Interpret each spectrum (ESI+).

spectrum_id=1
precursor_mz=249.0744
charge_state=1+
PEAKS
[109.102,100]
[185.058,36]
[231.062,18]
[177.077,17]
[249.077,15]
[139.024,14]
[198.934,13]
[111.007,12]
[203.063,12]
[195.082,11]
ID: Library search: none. Tentative formulas, best first: C11H14NaO5+ (42% of fragment height). Precursor loses H2O to 231.062, CH2O2 + H2O to 185.058. RT 9.3 min.

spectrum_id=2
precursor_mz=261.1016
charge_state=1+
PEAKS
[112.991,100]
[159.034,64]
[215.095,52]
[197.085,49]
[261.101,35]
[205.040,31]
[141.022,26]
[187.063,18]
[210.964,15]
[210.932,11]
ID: Reads as calcium adduct ion (CaC10H21O5+). A better scan would help confirm this. Confidence 0.73. RT 9.4 min.

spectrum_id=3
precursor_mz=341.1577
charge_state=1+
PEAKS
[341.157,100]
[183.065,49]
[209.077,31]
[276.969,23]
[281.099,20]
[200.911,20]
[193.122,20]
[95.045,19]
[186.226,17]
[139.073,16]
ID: Best ion formula, uncertain: C15H26NaO7+. This spectrum alone may not be enough to confirm it. RT 9.4 min.

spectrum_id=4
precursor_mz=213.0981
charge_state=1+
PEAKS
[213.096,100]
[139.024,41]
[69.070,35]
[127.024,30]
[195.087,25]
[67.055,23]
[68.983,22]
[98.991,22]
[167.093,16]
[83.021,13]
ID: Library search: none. Tentative formulas, best first: C8H13N4O3+ (61% of fragment height). Precursor loses H2O to 195.087, CH2O2 to 167.093. RT 9.5 min.

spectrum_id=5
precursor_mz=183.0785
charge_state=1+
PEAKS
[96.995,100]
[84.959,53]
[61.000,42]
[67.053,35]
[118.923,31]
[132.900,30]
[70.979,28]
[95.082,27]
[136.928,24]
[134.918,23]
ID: Best ion formula, uncertain: C8H16KO2+. Another ion of the same compound would help confirm this. Some main peaks are unassigned, so the spectrum may be mixed. RT 9.5 min.

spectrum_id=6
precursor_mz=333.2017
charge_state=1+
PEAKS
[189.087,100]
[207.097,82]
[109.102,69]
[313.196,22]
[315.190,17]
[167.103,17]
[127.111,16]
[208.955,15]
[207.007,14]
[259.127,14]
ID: Best ion formula, uncertain: C15H29N2O6+. Confidence 0.59. RT 9.5 min.
Peak formulas, by exact mass: 315.190 C15H27N2O5+ (loss of H2O); 259.127 C11H19N2O5+ (loss of C4H10O); 207.097 C7H15N2O5+; 189.087 C7H13N2O4+; 167.103 C5H15N2O4+; 127.111 C8H15O+; 109.102 C8H13+

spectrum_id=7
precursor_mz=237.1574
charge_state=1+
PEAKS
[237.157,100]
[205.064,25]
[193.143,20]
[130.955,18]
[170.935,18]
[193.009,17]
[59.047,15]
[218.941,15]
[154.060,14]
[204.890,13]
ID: Ion formula C11H22N2NaO2+; adduct and structure open. Another ion of the same compound would help confirm this. Some main peaks are unassigned, so the spectrum may be mixed. RT 9.5 min.

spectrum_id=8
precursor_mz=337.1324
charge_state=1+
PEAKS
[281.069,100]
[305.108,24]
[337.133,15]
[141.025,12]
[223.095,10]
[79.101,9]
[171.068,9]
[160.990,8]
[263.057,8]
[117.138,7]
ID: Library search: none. No formula scored well. Precursor loses CH4O to 305.108, C4H8 to 281.069. RT 9.6 min.

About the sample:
Mass spectrometer: 6545 Q-TOF LC/MS
Sample: run type: blank
Project: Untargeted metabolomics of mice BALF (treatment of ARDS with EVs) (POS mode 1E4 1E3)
